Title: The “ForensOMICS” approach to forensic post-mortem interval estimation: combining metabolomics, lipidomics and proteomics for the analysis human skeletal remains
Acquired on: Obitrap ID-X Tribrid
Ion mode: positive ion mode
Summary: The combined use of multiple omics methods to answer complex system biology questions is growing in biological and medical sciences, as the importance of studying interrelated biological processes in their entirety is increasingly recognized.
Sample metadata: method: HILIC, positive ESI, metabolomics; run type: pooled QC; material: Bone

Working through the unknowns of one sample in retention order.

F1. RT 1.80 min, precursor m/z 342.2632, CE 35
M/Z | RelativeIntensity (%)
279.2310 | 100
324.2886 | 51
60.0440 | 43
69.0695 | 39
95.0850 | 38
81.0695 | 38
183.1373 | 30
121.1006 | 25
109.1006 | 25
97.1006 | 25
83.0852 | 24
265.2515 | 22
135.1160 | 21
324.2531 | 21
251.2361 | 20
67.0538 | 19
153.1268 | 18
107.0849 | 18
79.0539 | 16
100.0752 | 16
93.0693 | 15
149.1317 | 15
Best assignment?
Best ion formula, uncertain: C19H36NO4+. Confidence 0.78. The spectrum may be mixed.
Fragment ions: 60.0440: C2H6NO+ | 67.0538: C5H7+ | 69.0695: C5H9+ | 79.0539: C6H7+ | 81.0695: C6H9+ | 83.0852: C6H11+ | 93.0693: C7H9+ | 95.0850: C7H11+ | 97.1006: C7H13+ | 100.0752: C5H10NO+ | 107.0849: C8H11+ | 109.1006: C8H13+ | 121.1006: C9H13+ | 135.1160: C10H15+ | 149.1317: C11H17+ loss of C8H19NO4 | 153.1268: C10H17O+ loss of C9H19NO3 | 183.1373: C11H19O2+ loss of C8H17NO2 | 251.2361: C17H31O+ loss of C2H5NO3 | 265.2515: C18H33O+ loss of CH3NO3 | 279.2310: C18H31O2+ loss of CH5NO2

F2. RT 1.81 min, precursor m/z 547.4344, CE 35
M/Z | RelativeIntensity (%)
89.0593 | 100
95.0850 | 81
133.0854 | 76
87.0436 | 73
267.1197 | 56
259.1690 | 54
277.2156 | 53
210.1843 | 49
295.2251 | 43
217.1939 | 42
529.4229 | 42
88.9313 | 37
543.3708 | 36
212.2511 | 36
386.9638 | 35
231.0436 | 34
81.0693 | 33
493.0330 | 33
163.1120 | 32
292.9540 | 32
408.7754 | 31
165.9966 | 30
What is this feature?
Best ion formula, uncertain: C34H59O5+. Confidence 0.61. The spectrum may be mixed.
Fragment ions: 81.0693: C6H9+ | 87.0436: C4H7O2+ | 95.0850: C7H11+ | 217.1939: C16H25+ | 277.2156: C18H29O2+ | 295.2251: C18H31O3+ | 529.4229: C34H57O4+ loss of H2O

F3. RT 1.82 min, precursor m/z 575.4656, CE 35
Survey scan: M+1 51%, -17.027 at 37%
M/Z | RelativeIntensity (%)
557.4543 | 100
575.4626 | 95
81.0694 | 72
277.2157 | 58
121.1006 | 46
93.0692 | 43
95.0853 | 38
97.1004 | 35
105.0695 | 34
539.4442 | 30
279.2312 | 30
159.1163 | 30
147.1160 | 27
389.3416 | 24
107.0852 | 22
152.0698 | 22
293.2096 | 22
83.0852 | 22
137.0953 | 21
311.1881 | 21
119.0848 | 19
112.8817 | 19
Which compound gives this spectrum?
Best ion formula, uncertain: C36H63O5+. Confidence 0.59.
Fragment ions: 81.0694: C6H9+ | 83.0852: C6H11+ | 93.0692: C7H9+ | 95.0853: C7H11+ | 97.1004: C7H13+ | 105.0695: C8H9+ | 107.0852: C8H11+ | 119.0848: C9H11+ | 121.1006: C9H13+ | 137.0953: C9H13O+ | 147.1160: C11H15+ | 159.1163: C12H15+ | 277.2157: C18H29O2+ | 279.2312: C18H31O2+ | 293.2096: C18H29O3+ | 539.4442: C36H59O3+ loss of 2 H2O | 557.4543: C36H61O4+ loss of H2O | 575.4626: C36H63O5+ precursor

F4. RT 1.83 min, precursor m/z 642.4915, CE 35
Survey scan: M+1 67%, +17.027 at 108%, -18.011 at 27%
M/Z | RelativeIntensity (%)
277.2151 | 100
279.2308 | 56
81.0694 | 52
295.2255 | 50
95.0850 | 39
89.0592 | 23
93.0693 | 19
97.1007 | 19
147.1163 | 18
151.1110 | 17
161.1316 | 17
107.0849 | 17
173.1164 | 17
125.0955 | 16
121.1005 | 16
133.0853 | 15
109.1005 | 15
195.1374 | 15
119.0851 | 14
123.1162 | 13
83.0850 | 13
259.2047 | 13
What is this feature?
Likely formula C36H64O8 ([M+NH4]+, ion C36H68NO8+). Confidence 0.80.
Fragment ions: 81.0694: C6H9+ | 83.0850: C6H11+ | 93.0693: C7H9+ | 95.0850: C7H11+ | 97.1007: C7H13+ | 107.0849: C8H11+ | 109.1005: C8H13+ | 119.0851: C9H11+ | 121.1005: C9H13+ | 123.1162: C9H15+ | 125.0955: C8H13O+ | 147.1163: C11H15+ | 151.1110: C10H15O+ | 161.1316: C12H17+ | 173.1164: C9H17O3+ | 195.1374: C12H19O2+ | 259.2047: C18H27O+ | 277.2151: C18H29O2+ | 279.2308: C18H31O2+ | 295.2255: C18H31O3+

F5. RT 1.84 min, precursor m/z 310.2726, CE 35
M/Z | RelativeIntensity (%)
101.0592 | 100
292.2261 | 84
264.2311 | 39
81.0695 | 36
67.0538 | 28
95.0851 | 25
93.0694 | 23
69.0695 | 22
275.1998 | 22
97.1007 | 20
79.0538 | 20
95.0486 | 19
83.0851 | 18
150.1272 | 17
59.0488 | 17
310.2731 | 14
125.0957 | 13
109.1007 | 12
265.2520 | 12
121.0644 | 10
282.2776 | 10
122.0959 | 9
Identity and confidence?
Best ion formula, uncertain: C19H36NO2+. Confidence 0.81. The spectrum may be mixed.
Fragment ions: 59.0488: C3H7O+ | 67.0538: C5H7+ | 69.0695: C5H9+ | 79.0538: C6H7+ | 81.0695: C6H9+ | 83.0851: C6H11+ | 93.0694: C7H9+ | 95.0486: C6H7O+ | 95.0851: C7H11+ | 97.1007: C7H13+ | 101.0592: C5H9O2+ | 109.1007: C8H13+ | 121.0644: C8H9O+ loss of C11H27NO | 122.0959: C8H12N+ loss of C11H24O2 | 125.0957: C8H13O+ loss of C11H23NO | 150.1272: C10H16N+ loss of C9H20O2 | 264.2311: C17H30NO+ loss of C2H6O | 265.2520: C18H33O+ loss of CH3NO | 282.2776: C18H36NO+ loss of CO | 310.2731: C19H36NO2+ precursor

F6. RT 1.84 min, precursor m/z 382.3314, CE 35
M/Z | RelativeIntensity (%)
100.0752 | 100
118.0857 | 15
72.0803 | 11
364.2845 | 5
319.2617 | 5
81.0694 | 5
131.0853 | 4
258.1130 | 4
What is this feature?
Tentatively the lipid FA 18:1 amide of valine (C23H43NO3, [M+H]+). Confidence 0.54.
Fragment ions: 72.0803: C4H10N+ | 81.0694: C6H9+ | 100.0752: C5H10NO+ | 118.0857: C5H12NO2+ | 131.0853: C10H11+ | 319.2617: C21H35O2+ loss of C2H9NO

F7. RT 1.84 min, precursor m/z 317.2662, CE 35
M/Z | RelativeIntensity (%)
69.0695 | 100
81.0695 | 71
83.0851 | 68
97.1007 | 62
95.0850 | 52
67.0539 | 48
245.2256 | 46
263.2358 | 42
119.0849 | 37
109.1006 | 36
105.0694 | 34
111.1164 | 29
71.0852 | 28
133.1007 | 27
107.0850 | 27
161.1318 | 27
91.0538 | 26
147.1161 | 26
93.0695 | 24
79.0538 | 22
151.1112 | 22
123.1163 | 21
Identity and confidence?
[M+H]+ of C18H36O4; probably 9,10-Dihydroxystearic acid, CCCCCCCCC(O)C(O)CCCCCCCC(=O)O or a near isomer. Class: Fatty Acyls. Confidence 0.81. The spectrum may be mixed.
Fragment ions: 67.0539: C5H7+ | 69.0695: C5H9+ | 71.0852: C5H11+ | 79.0538: C6H7+ | 81.0695: C6H9+ | 83.0851: C6H11+ | 91.0538: C7H7+ | 93.0695: C7H9+ | 95.0850: C7H11+ | 97.1007: C7H13+ | 105.0694: C8H9+ | 107.0850: C8H11+ | 109.1006: C8H13+ | 111.1164: C8H15+ | 119.0849: C9H11+ loss of C9H26O4 | 123.1163: C9H15+ loss of C9H22O4 | 133.1007: C10H13+ loss of C8H24O4 | 147.1161: C11H15+ loss of C7H22O4 | 151.1112: C10H15O+ loss of C8H22O3 | 161.1318: C12H17+ loss of C6H20O4 | 245.2256: C18H29+ loss of H8O4 | 263.2358: C18H31O+ loss of 3 H2O

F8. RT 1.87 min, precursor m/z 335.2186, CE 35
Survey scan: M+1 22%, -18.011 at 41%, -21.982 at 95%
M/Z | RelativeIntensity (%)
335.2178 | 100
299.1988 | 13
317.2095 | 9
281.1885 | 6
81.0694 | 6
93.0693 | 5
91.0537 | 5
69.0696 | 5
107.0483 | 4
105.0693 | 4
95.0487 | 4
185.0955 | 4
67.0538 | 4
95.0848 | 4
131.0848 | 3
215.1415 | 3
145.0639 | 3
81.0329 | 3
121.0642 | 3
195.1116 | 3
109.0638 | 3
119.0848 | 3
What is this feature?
No annotation.

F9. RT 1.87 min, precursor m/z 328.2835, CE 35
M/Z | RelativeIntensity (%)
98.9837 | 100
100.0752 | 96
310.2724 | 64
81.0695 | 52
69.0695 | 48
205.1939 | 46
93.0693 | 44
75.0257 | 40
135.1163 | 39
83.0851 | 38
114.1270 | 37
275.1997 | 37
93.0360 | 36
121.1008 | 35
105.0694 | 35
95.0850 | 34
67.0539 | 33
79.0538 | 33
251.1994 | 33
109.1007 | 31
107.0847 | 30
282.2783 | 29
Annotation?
Best ion formula, uncertain: C19H38NO3+. Confidence 0.90. The spectrum may be mixed.
Fragment ions: 67.0539: C5H7+ | 69.0695: C5H9+ | 79.0538: C6H7+ | 81.0695: C6H9+ | 83.0851: C6H11+ | 93.0693: C7H9+ | 95.0850: C7H11+ | 105.0694: C8H9+ | 107.0847: C8H11+ | 109.1007: C8H13+ | 121.1008: C9H13+ | 135.1163: C10H15+ loss of C9H23NO3 | 251.1994: C16H27O2+ loss of C3H11NO | 282.2783: C18H36NO+ loss of CH2O2 | 310.2724: C19H36NO2+ loss of H2O

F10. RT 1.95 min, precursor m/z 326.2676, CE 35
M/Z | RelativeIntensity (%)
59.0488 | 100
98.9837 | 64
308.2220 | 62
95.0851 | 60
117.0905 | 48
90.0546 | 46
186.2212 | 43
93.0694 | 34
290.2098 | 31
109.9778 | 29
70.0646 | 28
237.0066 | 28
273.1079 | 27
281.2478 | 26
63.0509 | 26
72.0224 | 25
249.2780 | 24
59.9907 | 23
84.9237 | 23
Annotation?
Likely formula C19H35NO3 ([M+H]+, ion C19H36NO3+).

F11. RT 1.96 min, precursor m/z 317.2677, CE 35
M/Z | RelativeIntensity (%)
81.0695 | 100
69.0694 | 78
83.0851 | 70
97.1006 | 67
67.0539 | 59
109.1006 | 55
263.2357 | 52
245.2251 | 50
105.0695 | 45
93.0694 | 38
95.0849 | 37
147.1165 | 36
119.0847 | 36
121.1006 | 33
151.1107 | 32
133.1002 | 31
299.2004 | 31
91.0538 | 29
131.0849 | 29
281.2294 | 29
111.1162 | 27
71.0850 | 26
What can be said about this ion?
[M+H]+ of C18H36O4; probably 9,10-Dihydroxystearic acid, CCCCCCCCC(O)C(O)CCCCCCCC(=O)O or a near isomer. Class: Fatty Acyls. Confidence 0.79.
Fragment ions: 67.0539: C5H7+ | 69.0694: C5H9+ | 71.0850: C5H11+ | 81.0695: C6H9+ | 83.0851: C6H11+ | 91.0538: C7H7+ | 93.0694: C7H9+ | 95.0849: C7H11+ | 97.1006: C7H13+ | 105.0695: C8H9+ | 109.1006: C8H13+ | 111.1162: C8H15+ | 119.0847: C9H11+ loss of C9H26O4 | 121.1006: C9H13+ loss of C9H24O4 | 131.0849: C10H11+ loss of C8H26O4 | 133.1002: C10H13+ loss of C8H24O4 | 147.1165: C11H15+ loss of C7H22O4 | 151.1107: C10H15O+ loss of C8H22O3 | 245.2251: C18H29+ loss of H8O4 | 263.2357: C18H31O+ loss of 3 H2O

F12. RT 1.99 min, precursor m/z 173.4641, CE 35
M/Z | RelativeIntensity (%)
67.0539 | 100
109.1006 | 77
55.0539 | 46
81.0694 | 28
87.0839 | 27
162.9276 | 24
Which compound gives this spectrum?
Unassigned.

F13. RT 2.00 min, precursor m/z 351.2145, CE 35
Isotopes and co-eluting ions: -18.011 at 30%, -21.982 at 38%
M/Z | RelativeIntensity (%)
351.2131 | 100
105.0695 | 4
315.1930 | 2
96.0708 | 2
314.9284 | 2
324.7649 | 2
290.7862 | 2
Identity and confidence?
The ion is C20H31O5+. A better scan would help confirm this.

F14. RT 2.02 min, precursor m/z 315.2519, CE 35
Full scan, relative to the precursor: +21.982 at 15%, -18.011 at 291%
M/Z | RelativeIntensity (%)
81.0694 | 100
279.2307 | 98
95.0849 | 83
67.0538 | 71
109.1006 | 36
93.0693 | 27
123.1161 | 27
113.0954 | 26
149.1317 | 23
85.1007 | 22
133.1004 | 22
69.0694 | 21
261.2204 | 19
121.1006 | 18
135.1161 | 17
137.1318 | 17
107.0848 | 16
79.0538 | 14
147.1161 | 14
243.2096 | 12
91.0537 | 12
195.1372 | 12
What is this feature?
Likely formula C18H34O4 ([M+H]+, ion C18H35O4+). Class: Fatty Acyls. Confidence 0.93.
Fragment ions: 67.0538: C5H7+ | 69.0694: C5H9+ | 79.0538: C6H7+ | 81.0694: C6H9+ | 85.1007: C6H13+ | 91.0537: C7H7+ | 93.0693: C7H9+ | 95.0849: C7H11+ | 107.0848: C8H11+ | 109.1006: C8H13+ | 113.0954: C7H13O+ | 121.1006: C9H13+ loss of C9H22O4 | 123.1161: C9H15+ loss of C9H20O4 | 133.1004: C10H13+ loss of C8H22O4 | 135.1161: C10H15+ loss of C8H20O4 | 137.1318: C10H17+ loss of C8H18O4 | 147.1161: C11H15+ loss of C7H20O4 | 149.1317: C11H17+ loss of C7H18O4 | 243.2096: C18H27+ loss of H8O4 | 261.2204: C18H29O+ loss of 3 H2O | 279.2307: C18H31O2+ loss of 2 H2O

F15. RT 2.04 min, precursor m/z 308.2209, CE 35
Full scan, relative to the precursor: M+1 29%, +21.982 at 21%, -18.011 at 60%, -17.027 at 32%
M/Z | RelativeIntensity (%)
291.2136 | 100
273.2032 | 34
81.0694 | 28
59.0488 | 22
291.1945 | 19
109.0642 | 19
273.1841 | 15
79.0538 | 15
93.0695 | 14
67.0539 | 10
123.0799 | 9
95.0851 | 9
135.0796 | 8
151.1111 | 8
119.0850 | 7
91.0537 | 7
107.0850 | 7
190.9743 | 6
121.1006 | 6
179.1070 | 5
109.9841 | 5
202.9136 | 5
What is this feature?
Best ion formula, uncertain: C18H30NO3+. Much of the strong signal is not assigned to this ion.

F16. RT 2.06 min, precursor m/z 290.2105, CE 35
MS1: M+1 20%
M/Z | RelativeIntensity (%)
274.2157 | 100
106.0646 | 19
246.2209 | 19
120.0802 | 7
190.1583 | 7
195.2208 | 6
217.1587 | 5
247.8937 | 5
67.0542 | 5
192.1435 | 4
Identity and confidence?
The ion is C18H28NO2+.

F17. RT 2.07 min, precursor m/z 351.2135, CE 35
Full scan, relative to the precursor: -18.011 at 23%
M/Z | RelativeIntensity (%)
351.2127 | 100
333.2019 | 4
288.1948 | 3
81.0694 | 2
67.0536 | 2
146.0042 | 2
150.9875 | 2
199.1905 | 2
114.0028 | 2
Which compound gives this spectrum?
The ion is C18H32NaO5+. Another ion of the same compound would help confirm this.

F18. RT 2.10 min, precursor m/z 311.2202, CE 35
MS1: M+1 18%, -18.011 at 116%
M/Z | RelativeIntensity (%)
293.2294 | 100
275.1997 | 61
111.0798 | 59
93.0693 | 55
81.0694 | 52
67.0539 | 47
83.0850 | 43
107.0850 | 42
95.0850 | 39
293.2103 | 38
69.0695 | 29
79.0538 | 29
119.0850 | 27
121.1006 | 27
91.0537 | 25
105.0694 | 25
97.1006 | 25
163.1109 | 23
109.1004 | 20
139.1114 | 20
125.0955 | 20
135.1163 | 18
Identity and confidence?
The ion is C18H31O4+. Class: Fatty Acyls. Confidence 1.00.
Fragment ions: 67.0539: C5H7+ | 69.0695: C5H9+ | 79.0538: C6H7+ | 81.0694: C6H9+ | 83.0850: C6H11+ | 91.0537: C7H7+ | 93.0693: C7H9+ | 95.0850: C7H11+ | 97.1006: C7H13+ | 105.0694: C8H9+ | 107.0850: C8H11+ | 109.1004: C8H13+ | 111.0798: C7H11O+ | 119.0850: C9H11+ loss of C9H20O4 | 121.1006: C9H13+ loss of C9H18O4 | 125.0955: C8H13O+ loss of C10H18O3 | 135.1163: C10H15+ loss of C8H16O4 | 139.1114: C9H15O+ loss of C9H16O3 | 163.1109: C11H15O+ loss of C7H16O3 | 275.1997: C18H27O2+ loss of 2 H2O | 293.2103: C18H29O3+ loss of H2O

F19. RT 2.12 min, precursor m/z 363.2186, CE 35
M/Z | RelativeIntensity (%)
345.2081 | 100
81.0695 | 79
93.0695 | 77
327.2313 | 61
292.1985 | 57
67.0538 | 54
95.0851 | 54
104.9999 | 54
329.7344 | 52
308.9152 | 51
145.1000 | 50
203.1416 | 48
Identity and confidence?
Best ion formula, uncertain: C18H35O5S+. A better scan would help confirm this. Confidence 0.78.
Structure candidates for C18H34O5S [M+H]+, most likely first: CCCCCCCCCCCCOC(=O)CCS(=O)CCC(=O)O (in silico): 12% | other: 88%
Fragment ions: 67.0538: C5H7+ | 81.0695: C6H9+ | 93.0695: C7H9+ | 95.0851: C7H11+ | 104.9999: C3H5O2S+ | 145.1000: C11H13+ | 345.2081: C18H33O4S+ loss of H2O

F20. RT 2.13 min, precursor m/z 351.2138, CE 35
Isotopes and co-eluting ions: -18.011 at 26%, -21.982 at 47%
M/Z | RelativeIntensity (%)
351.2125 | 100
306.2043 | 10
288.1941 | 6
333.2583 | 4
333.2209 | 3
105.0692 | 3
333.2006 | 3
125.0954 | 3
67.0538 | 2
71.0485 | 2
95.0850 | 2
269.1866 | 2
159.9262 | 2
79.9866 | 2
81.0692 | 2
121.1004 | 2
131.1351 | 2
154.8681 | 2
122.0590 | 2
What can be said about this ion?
No annotation.

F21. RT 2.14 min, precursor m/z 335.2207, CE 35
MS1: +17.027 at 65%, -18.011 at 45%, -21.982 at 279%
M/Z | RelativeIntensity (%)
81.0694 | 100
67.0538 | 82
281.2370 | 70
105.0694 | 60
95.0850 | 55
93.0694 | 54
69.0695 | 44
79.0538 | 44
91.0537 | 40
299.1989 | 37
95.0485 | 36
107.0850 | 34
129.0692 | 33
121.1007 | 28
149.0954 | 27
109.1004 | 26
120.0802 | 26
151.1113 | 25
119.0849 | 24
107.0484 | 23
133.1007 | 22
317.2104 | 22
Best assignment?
Mass differences fit H2O to 317.2104, 2 H2O to 299.1989.

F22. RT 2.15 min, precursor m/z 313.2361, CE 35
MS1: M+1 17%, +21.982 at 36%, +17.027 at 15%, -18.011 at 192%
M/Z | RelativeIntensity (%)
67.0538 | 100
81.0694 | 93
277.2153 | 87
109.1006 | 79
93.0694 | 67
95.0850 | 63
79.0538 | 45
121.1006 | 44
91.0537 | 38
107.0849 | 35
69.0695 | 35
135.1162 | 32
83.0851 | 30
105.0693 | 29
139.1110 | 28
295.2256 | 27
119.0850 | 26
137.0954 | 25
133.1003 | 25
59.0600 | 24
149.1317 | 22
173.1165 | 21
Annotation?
Mass differences fit H2O to 295.2256, 2 H2O to 277.2153.
